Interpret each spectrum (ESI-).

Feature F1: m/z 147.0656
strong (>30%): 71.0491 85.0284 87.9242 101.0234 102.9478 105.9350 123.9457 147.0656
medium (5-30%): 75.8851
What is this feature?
Ion formula probably C6H11O4-. It comes off at 1.5 min. CE 57.

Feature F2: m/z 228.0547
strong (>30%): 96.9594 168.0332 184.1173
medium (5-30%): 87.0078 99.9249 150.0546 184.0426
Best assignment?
Ion C6H14NO6S-, likely [M+CH3COO]- of C4H11NO4S; structure open. Class: Organic sulfuric acids and derivatives. (p = 0.71) The spectrum may be mixed. It comes off at 1.5 min. CE 57.
Structure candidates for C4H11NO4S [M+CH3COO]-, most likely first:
- [2-(dimethylamino)ethoxy]sulfonic acid, CN(C)CCOS(=O)(=O)O 0.10
- (2-amino-2-methylpropyl) hydrogen sulfate, CC(C)(N)COS(=O)(=O)O 0.04
- 2-(ethylamino)ethyl hydrogen sulfate, CCNCCOS(=O)(=O)O 0.03
- something else 0.83
Fragment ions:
- 168.0332 C4H10NO4S- (loss of C2H4O2)
- 96.9594 HO4S-
- 87.0078 C3H3O3-

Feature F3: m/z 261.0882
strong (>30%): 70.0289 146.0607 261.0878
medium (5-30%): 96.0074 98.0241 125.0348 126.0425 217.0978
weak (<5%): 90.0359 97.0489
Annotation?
[M-H]- of C13H14N2O4; a weak lead is O=C(O)CC1NC(=O)C(Cc2ccccc2)NC1=O or something close to it. Class: Carboxylic acids and derivatives. (p = 0.66). It comes off at 1.5 min. CE 57.
Structure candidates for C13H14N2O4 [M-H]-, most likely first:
- O=C(O)CC1NC(=O)C(Cc2ccccc2)NC1=O 0.66
- 6-amino-3-benzyl-1,4-oxazocane-2,5,8-trione, NC1CC(=O)OC(=O)C(Cc2ccccc2)NC1=O 0.05
- something else 0.29
Fragment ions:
- 261.0878 C13H13N2O4- (precursor)
- 217.0978 C12H13N2O2- (loss of CO2)
- 146.0607 C9H8NO-
- 125.0348 C5H5N2O2-
- 98.0241 C4H4NO2-
- 96.0074 C4H2NO2-
- 90.0359 C6H4N-
- 70.0289 C3H4NO-

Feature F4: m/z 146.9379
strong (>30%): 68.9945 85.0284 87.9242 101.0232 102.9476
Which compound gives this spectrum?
Likely iron adduct ion: FeC2H3O4-. This scan alone may not settle the call. (p = 0.94) The spectrum may be mixed. It comes off at 1.5 min. CE 57.

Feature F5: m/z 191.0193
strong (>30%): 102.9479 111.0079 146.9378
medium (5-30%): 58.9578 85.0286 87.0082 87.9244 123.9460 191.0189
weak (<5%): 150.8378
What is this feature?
The ion is C6H7O7-. Much of the strong signal is not assigned to this ion. The spectrum may be mixed. It comes off at 1.5 min. CE 57.

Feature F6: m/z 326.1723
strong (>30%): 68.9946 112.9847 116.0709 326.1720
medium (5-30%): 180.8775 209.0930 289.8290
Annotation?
Ion formula probably C15H24N3O5-. This scan alone may not settle the call. It comes off at 1.5 min. CE 57.

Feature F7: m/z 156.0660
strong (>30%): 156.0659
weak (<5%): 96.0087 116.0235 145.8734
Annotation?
Ion formula probably C7H10NO3-. It comes off at 1.5 min. CE 57.

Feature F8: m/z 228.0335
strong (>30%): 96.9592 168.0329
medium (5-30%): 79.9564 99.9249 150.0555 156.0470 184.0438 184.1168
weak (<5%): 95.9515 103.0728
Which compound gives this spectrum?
The ion is C9H10NO4S-. This scan alone may not settle the call. The spectrum may be mixed. It comes off at 1.5 min. CE 57.

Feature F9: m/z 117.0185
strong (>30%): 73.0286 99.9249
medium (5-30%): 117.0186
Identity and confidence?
Likely Succinic acid, O=C(O)CCC(=O)O (C4H6O4, [M-H]-). It comes off at 1.5 min. CE 57.

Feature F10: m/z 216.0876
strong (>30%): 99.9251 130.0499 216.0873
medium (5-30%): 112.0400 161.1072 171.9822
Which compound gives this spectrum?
Ion formula probably C9H14NO5-. It comes off at 1.5 min. CE 57.

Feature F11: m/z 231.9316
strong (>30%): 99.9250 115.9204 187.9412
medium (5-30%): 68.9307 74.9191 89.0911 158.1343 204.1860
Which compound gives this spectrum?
Reads as inorganic or metal-containing ion. (p = 0.65). It comes off at 1.5 min. CE 57.

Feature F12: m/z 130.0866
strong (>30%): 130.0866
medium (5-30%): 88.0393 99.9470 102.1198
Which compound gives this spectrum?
Ion C6H12NO2-, likely [M-H]- of C6H13NO2; structure open. (p = 0.72). It comes off at 1.5 min. CE 57.
Fragment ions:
- 130.0866 C6H12NO2- (precursor)
- 88.0393 C3H6NO2- (loss of C3H6)

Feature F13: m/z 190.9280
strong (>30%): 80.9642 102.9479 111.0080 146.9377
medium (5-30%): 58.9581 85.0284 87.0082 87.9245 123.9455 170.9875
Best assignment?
Reads as inorganic or metal-containing ion. (p = 0.80) The spectrum may be mixed. It comes off at 1.6 min. CE 57.

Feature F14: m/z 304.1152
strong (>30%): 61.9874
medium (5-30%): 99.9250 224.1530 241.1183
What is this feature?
Ion formula probably C11H18N3O7-. This scan alone may not settle the call. (p = 0.69). It comes off at 1.6 min. CE 57.

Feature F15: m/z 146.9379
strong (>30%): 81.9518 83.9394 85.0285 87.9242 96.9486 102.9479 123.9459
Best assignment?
Likely iron adduct ion: FeC2H3O4-. (p = 0.96) The spectrum may be mixed. It comes off at 1.6 min. CE 57.

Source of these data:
Mass spectrometer: Thermo Q Exactive HF hybrid Orbitrap
Run type: pooled QC
Sample metadata: material: Media; chromatography: HILIC; ACQUITY UPLC BEH Amide (150 x 2.1mm,1.7um); sample source: bacterial growth media
Data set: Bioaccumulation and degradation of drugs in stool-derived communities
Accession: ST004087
